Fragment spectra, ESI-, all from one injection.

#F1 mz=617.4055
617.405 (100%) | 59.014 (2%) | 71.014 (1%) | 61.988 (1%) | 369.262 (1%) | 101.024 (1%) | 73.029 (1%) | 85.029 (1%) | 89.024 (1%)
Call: Low-mass fragments fit 101.024 C4H5O3-, 89.024 C3H5O3-, 85.029 C4H5O2-, 73.029 C3H5O2-, 71.014 C3H3O2-, 59.014 C2H3O2-. Commonly read as 89.024 (lactate), though other structures fit. No confident formula. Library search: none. Energy setting: 27.5.

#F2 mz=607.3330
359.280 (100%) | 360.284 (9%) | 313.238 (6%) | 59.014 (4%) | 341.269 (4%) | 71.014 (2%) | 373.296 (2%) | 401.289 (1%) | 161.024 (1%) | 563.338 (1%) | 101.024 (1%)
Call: Likely formula C29H52O13 ([M-H]-, ion C29H51O13-). Energy setting: 27.5.

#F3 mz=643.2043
643.204 (100%) [C33H31N4O10- (precursor)] | 511.159 (10%) [C25H25N3O9-•] | 510.153 (5%) [C25H24N3O9-] | 571.182 (5%) | 496.131 (4%) [C31H18N3O4-] | 508.175 (4%) [C26H26N3O8-] | 544.166 (4%) | 523.202 (4%) [C32H29NO6-•] | 538.147 (4%) [C26H24N3O10-] | 497.141 (3%) [C31H19N3O4-•] | 481.116 (2%) | 512.159 (2%) [C29H24N2O7-•] | 570.174 (2%) | 583.183 (2%) [C31H27N4O8- (loss of C2H4O2)]
Call: Tentative composition C33H31N4O10-. Energy setting: 27.5.

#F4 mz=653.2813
653.283 (100%) [C32H45O14- (precursor)] | 71.014 (59%) [C3H3O2-] | 59.014 (33%) [C2H3O2-] | 161.024 (28%) [C9H5O3-] | 73.029 (25%) [C3H5O2-] | 581.259 (24%) | 88.988 (20%) [C2HO4-] | 87.009 (19%) [C3H3O3-] | 625.287 (19%) [C31H45O13- (loss of CO)] | 101.024 (18%) [C4H5O3-] | 143.035 (17%) [C6H7O4-] | 131.035 (15%) [C5H7O4-] | 556.215 (13%) | 116.929 (11%)
Call: Tentative composition C32H45O14-. Energy setting: 27.5.

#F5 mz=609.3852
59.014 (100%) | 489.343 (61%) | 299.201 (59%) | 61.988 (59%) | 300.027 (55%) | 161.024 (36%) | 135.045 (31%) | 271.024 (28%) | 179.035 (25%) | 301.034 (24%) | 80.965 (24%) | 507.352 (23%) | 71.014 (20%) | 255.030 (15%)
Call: Low-mass fragments fit 71.014 C3H3O2-, 59.014 C2H3O2-. No confident formula. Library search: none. Energy setting: 27.5.

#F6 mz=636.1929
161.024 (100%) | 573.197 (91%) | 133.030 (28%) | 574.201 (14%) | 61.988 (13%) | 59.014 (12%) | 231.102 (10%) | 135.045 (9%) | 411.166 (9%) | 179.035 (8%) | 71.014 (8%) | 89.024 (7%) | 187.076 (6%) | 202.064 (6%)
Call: Low-mass fragments fit 89.024 C3H5O3-, 71.014 C3H3O2-, 59.014 C2H3O2-. No confident formula. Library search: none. Energy setting: 27.5.

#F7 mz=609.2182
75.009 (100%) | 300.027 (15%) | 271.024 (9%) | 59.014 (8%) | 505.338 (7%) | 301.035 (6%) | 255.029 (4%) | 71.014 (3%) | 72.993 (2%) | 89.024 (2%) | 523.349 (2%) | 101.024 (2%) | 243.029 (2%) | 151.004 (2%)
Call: Low-mass fragments fit 75.009 C2H3O3-, 59.014 C2H3O2-. No confident formula. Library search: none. Energy setting: 27.5.

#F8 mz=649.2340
333.119 (100%) [C14H21O9-] | 59.014 (50%) [C2H3O2-] | 153.056 (49%) [C8H9O3-] | 89.024 (41%) [C3H5O3-] | 71.014 (34%) [C3H3O2-] | 101.024 (19%) [C4H5O3-] | 119.035 (15%) [C4H7O4-] | 179.056 (15%) [C6H11O6-] | 113.024 (14%) [C5H5O3-] | 122.037 (12%) [C7H6O2-•] | 334.121 (8%) | 109.066 (7%) [C7H9O-] | 85.030 (6%) [C4H5O2-] | 329.087 (6%)
Call: Tentative composition C28H41O17-. Energy setting: 27.5.

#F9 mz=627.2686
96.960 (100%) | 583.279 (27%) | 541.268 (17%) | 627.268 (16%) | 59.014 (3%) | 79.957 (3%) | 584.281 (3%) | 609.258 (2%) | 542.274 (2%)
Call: Losses from the precursor: CO2 to 583.279, C3H2O3 to 541.268. No confident formula. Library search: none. Energy setting: 27.5.

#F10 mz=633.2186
183.066 (100%) [C9H11O4-] | 139.040 (70%) [C7H7O3-] | 65.040 (67%) [C5H5-] | 175.040 (50%) [C10H7O3-] | 449.145 (38%) [C22H25O10-] | 165.056 (33%) [C9H9O3-] | 193.050 (23%) [C10H9O4-] | 121.066 (21%) [C8H9O-] | 253.072 (19%) [C12H13O6-] | 315.109 (17%) [C14H19O8-] | 133.029 (15%) [C8H5O2-] | 59.014 (14%) [C2H3O2-] | 151.040 (11%) [C8H7O3-] | 89.024 (11%) [C3H5O3-]
Call: Tentative composition C31H37O14-. Energy setting: 27.5.

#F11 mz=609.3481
505.338 (100%) [C26H49O9-] | 59.014 (81%) [C2H3O2-] | 75.009 (81%) [C2H3O3-] | 300.027 (27%) | 523.348 (26%) [C26H51O10- (loss of C3H2O3)] | 71.014 (25%) [C3H3O2-] | 163.040 (21%) [C9H7O3-] | 119.050 (21%) [C8H7O-] | 113.024 (14%) [C5H5O3-] | 271.024 (14%) | 101.024 (13%) [C4H5O3-] | 85.029 (12%) [C4H5O2-] | 301.035 (11%) | 361.295 (11%)
Call: Likely formula C29H54O13 ([M-H]-, ion C29H53O13-). Energy setting: 27.5.

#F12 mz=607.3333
359.280 (100%) [C20H39O5-] | 59.014 (13%) [C2H3O2-] | 161.024 (12%) [C9H5O3-] | 360.284 (8%) | 563.343 (6%) [C28H51O11- (loss of CO2)] | 313.238 (5%) [C18H33O4-] | 135.045 (5%) [C8H7O2-] | 179.035 (4%) [C9H7O4-] | 341.269 (4%) | 133.030 (4%) | 403.175 (3%) | 71.014 (3%) | 61.988 (2%) | 101.024 (2%)
Call: Likely formula C29H52O13 ([M-H]-, ion C29H51O13-). Energy setting: 27.5.

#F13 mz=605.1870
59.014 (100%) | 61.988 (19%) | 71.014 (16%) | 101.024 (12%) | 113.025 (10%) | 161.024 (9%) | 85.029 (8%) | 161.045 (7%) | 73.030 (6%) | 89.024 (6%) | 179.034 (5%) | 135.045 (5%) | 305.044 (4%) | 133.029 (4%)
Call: Low-mass fragments fit 113.025 C5H5O3-, 101.024 C4H5O3-, 89.024 C3H5O3-, 85.029 C4H5O2-, 73.030 C3H5O2-, 71.014 C3H3O2-, 59.014 C2H3O2-. No confident formula. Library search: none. Energy setting: 27.5.

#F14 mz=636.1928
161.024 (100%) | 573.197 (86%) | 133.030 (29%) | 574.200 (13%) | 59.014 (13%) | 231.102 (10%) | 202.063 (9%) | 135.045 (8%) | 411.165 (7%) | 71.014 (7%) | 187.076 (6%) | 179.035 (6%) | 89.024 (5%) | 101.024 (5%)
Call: Low-mass fragments fit 101.024 C4H5O3-, 89.024 C3H5O3-, 71.014 C3H3O2-, 59.014 C2H3O2-. No confident formula. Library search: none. Energy setting: 27.5.

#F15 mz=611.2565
611.255 (100%) [C26H43O16- (precursor)] | 431.192 (81%) | 251.129 (68%) [C14H19O4-] | 59.014 (53%) [C2H3O2-] | 207.139 (41%) [C13H19O2-] | 71.014 (29%) [C3H3O2-] | 89.024 (25%) [C3H5O3-] | 99.045 (23%) [C5H7O2-] | 302.033 (17%) | 161.024 (16%) [C9H5O3-] | 301.031 (14%) | 300.027 (13%) | 101.024 (13%) [C4H5O3-] | 113.024 (10%) [C5H5O3-]
Call: Likely formula C26H44O16 ([M-H]-, ion C26H43O16-). Energy setting: 27.5.

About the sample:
Organism listed for the study: Forsythia viridissima
Mass spectrometer: Q Exactive
Project: Reference metabolome of Forsythia viridissima, several tissues, redundant spectra removed
